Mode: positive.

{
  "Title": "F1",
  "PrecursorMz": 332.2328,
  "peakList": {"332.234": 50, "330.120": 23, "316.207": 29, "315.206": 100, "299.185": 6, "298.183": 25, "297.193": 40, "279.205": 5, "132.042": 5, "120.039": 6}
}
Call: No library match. Ranked ion formulas (unconfirmed): C19H30N3O2+, score 0.84. Top candidate: [M+H]+ of C19H29N3O2. Assuming C19H30N3O2+: fragment formulas: 315.206 C19H27N2O2+, 297.193 C19H25N2O+, 279.205 C16H27N2O2+, 132.042 C8H6NO+. Neutral losses: NH3 to 315.206, H2O + NH3 to 297.193. tR 13.4 min.

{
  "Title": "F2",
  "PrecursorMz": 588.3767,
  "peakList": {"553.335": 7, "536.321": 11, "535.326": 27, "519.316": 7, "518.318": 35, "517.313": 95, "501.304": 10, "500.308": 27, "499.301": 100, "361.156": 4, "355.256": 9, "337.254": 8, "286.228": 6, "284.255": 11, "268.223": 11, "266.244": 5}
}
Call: Tentative composition C30H54NO10+. tR 13.4 min.
Fragment ions: m/z 553.335 C30H49O9+ loss of H2O + NH3 | m/z 536.321 C29H46NO8+ loss of CH8O2 | m/z 535.326 C30H47O8+ loss of 2 H2O + NH3 | m/z 517.313 C30H45O7+ loss of H9NO3 | m/z 499.301 C30H43O6+ loss of H11NO4 | m/z 337.254 C17H37O6+ | m/z 284.255 C17H34NO2+ | m/z 268.223 C16H30NO2+ | m/z 266.244 C17H32NO+

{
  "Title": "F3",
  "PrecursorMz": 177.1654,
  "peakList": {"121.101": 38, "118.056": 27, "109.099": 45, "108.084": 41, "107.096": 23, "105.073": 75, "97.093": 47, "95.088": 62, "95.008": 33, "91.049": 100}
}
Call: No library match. No formula scored well. Neutral losses: C4H8 to 121.101. Fragments with one fitting formula: 121.101 C9H13+. tR 13.4 min.

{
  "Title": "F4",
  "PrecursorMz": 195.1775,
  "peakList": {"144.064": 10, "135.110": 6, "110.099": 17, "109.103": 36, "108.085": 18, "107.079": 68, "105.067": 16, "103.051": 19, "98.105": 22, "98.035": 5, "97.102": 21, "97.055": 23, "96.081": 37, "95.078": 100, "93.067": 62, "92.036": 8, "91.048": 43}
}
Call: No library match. No formula scored well. Fragments with one fitting formula: 135.110 C5H15N2O2+. tR 13.4 min.

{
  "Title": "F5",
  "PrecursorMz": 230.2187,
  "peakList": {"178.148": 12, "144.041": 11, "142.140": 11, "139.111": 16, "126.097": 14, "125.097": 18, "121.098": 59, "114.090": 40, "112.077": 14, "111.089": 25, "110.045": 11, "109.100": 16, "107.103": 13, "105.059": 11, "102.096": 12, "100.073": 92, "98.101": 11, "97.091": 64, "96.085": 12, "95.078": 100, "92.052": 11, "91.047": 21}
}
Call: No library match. No formula scored well. tR 13.5 min.

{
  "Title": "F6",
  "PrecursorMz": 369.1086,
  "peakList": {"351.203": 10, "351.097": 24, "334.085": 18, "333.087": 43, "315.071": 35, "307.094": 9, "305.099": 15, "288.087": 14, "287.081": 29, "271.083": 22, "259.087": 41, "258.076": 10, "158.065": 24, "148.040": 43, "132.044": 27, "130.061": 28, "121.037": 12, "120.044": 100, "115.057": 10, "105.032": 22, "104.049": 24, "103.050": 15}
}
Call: Tentative composition C19H17N2O6+. tR 13.5 min.
Fragment ions: m/z 351.097 C19H15N2O5+ loss of H2O | m/z 333.087 C19H13N2O4+ loss of 2 H2O | m/z 288.087 C15H14NO5+ loss of C4H3NO | m/z 287.081 C18H11N2O2+ loss of CH6O4 | m/z 271.083 C18H11N2O+ loss of CH6O5 | m/z 259.087 C17H11N2O+ | m/z 258.076 C14H12NO4+ | m/z 148.040 C8H6NO2+ | m/z 132.044 C8H6NO+ | m/z 120.044 C7H6NO+ | m/z 105.032 C7H5O+ | m/z 104.049 C7H6N+ | m/z 103.050 C3H7N2O2+
Structure candidates for C19H16N2O6 [M+H]+, most likely first: CCc1cc(-c2n[nH]c(C(=O)O)c2-c2ccc3c(c2)OCO3)c(O)cc1O 0.20 | O=C(O)COc1ccc(-c2n[nH]cc2-c2ccc3c(c2)OCCO3)c(O)c1 0.04 | none of these 0.76

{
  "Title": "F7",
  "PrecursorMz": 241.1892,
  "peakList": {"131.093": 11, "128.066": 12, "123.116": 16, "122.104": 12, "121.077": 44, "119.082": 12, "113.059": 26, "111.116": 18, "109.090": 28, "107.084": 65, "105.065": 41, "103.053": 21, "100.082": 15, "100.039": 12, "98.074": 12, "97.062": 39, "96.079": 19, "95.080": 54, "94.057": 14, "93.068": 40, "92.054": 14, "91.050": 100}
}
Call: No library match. No formula scored well. Fragments with one fitting formula: 111.116 C8H15+. tR 13.6 min.

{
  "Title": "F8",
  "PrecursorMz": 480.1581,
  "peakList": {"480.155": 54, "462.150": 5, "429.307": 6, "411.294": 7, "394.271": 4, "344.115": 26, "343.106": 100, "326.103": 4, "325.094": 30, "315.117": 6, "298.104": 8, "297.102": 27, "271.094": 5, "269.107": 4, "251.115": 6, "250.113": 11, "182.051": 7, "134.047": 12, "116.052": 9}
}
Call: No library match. Ranked ion formulas (unconfirmed): C25H26N3O5S+, score 0.17. tR 13.7 min.

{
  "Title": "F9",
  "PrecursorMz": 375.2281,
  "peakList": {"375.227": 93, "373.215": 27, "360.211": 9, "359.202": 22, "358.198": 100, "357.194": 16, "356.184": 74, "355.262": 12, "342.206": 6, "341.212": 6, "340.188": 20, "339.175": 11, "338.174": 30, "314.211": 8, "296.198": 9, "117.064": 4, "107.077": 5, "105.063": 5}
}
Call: Tentative composition C21H31N2O4+. tR 13.8 min.

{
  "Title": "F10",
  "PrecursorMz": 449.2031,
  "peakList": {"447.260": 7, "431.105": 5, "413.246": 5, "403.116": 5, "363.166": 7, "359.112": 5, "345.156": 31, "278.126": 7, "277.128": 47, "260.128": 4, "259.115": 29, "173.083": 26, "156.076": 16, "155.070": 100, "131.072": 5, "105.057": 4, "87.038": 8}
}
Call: Ion C20H33O11+, likely [M+H]+ of C20H32O11; structure open. tR 13.9 min.
Fragment ions: m/z 363.166 C16H27O9+ loss of C4H6O2 | m/z 345.156 C16H25O8+ | m/z 277.128 C12H21O7+ | m/z 259.115 C12H19O6+ | m/z 155.070 C8H11O3+
Structure candidates for C20H32O11 [M+H]+, most likely first: CC(O)CC(=O)OC(C)CC(=O)OC(C)CC(=O)OC(C)CC(=O)OC(C)CC(=O)O 0.38 | CCC(O)C(=O)OC(CC)C(=O)OC(CC)C(=O)OC(CC)C(=O)OC(CC)C(=O)O 0.07 | none of these 0.55

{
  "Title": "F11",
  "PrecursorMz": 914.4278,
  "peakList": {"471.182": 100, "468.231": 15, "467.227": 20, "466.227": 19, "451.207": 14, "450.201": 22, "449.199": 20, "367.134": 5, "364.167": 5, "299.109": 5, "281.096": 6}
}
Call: Ion C40H68NO22+, likely [2M+NH4]+ of C20H32O11; structure open. Likely class: Carboxylic acids and derivatives. This ion alone may not settle the call. tR 13.9 min.
Fragment ions: m/z 467.227 C24H35O9+ | m/z 466.227 C20H36NO11+ | m/z 450.201 C30H28NO3+ | m/z 449.199 C20H33O11+ | m/z 364.167 C26H22NO+ | m/z 299.109 C14H19O7+ | m/z 281.096 C21H13O+

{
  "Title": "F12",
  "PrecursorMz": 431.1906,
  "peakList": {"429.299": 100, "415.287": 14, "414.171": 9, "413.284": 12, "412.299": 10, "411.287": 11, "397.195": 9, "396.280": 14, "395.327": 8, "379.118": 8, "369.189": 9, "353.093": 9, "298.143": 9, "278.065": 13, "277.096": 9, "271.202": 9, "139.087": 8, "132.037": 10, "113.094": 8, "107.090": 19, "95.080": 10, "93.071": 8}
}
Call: Tentative composition C20H31O10+. This ion alone may not settle the call. Much of the strong signal is not assigned to this ion. tR 14.0 min.

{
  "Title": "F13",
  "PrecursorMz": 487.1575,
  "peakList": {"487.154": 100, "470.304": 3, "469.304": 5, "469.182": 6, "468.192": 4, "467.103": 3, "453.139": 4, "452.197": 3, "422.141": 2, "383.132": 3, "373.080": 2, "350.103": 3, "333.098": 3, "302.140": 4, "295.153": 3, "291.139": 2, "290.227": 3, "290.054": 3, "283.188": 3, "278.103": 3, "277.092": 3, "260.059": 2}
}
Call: Tentative composition C20H32KO11+. This ion alone may not settle the call. tR 14.0 min.

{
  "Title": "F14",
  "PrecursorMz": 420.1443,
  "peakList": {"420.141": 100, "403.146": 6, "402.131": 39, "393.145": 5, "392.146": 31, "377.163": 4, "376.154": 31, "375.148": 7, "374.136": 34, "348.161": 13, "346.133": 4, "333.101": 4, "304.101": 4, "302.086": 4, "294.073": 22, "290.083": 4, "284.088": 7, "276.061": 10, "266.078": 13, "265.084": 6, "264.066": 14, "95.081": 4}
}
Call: Ion C24H22NO6+, likely [M+H]+ of C24H21NO6; structure open. tR 14.0 min.
Fragment ions: m/z 402.131 C24H20NO5+ loss of H2O | m/z 392.146 C23H22NO5+ loss of CO | m/z 376.154 C23H22NO4+ loss of CO2 | m/z 374.136 C23H20NO4+ loss of CH2O2 | m/z 348.161 C22H22NO3+ loss of C2O3 | m/z 294.073 C17H12NO4+ | m/z 290.083 C18H12NO3+ | m/z 284.088 C16H14NO4+ | m/z 265.084 C17H13O3+ | m/z 264.066 C16H10NO3+
Structure candidates for C24H21NO6 [M+H]+, most likely first: Jadomycin, CCC(C)C1C(=O)OC2c3cc(C)cc(O)c3C3=C(C(=O)c4c(O)cccc4C3=O)N21 0.14 | none of these 0.86

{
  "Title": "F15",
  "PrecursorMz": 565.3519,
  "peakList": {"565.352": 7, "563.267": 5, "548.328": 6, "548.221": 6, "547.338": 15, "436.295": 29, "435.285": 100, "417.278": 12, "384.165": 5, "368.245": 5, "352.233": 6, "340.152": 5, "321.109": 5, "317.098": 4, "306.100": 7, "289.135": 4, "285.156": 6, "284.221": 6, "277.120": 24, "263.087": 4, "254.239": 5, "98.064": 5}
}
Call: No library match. Ranked ion formulas (unconfirmed): C30H49N2O8+, score 0.35; C36H45N4O2+, score 0.18. Neutral losses: H2O to 547.338. tR 14.0 min.

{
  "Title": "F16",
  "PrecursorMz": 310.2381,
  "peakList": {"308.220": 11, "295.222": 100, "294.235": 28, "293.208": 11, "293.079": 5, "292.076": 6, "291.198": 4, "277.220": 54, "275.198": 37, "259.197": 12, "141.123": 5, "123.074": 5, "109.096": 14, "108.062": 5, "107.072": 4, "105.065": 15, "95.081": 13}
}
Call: Tentative composition C18H32NO3+. Much of the strong signal is not assigned to this ion. tR 14.1 min.

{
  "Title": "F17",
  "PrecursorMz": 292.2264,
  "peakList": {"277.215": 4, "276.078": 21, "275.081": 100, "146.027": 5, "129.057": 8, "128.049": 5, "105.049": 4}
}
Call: Tentative composition C18H30NO2+. This ion alone may not settle the call. Much of the strong signal is not assigned to this ion. tR 14.2 min.

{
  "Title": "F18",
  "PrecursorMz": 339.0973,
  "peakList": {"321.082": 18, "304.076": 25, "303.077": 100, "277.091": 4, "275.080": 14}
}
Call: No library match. No formula scored well. Neutral losses: 2 H2O to 303.077, CH2O2 + H2O to 275.080. tR 14.2 min.

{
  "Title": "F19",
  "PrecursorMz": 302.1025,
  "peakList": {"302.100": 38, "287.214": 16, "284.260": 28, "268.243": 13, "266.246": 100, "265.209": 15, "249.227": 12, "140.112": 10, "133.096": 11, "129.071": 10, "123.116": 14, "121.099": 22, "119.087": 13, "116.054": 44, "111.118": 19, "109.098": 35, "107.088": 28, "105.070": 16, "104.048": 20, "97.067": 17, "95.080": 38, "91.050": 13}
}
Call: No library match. No formula scored well. Fragments with one fitting formula: 111.118 C8H15+. tR 14.3 min.

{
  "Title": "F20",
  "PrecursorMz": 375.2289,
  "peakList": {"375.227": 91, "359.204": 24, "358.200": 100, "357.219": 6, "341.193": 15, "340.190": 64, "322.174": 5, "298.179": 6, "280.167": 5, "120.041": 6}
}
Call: Tentative composition C21H31N2O4+. tR 14.3 min.
Fragment ions: m/z 375.227 C21H31N2O4+ (precursor) | m/z 358.200 C21H28NO4+ loss of NH3 | m/z 357.219 C21H29N2O3+ loss of H2O | m/z 340.190 C21H26NO3+ loss of H2O + NH3 | m/z 298.179 C19H24NO2+ loss of C2H7NO2 | m/z 280.167 C19H22NO+ loss of C2H9NO3

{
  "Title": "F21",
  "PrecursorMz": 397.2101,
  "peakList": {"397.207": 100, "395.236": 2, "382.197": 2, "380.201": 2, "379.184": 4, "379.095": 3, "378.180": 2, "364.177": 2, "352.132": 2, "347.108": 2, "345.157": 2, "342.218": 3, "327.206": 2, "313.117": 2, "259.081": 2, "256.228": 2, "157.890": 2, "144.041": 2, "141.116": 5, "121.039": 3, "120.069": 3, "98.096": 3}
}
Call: Tentative composition C21H30N2NaO4+. This ion alone may not settle the call. tR 14.3 min.

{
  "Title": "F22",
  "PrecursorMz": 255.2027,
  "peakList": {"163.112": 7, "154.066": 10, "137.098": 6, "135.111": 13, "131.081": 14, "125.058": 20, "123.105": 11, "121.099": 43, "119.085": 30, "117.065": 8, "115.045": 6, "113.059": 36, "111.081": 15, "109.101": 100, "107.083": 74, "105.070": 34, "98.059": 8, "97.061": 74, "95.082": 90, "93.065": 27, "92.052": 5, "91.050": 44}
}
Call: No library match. No formula scored well. tR 14.3 min.

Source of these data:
Organism: Bacteria (unidentified marine isolate)
Instrument: micrOTOF-Q II
Preparation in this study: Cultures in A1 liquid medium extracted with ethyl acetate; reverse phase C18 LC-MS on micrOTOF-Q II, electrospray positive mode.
Insecticidal activity class: B
Material: bacterial culture extract
Medium: A1 liquid medium
Method: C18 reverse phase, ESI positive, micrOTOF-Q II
Extract: ethyl acetate
Data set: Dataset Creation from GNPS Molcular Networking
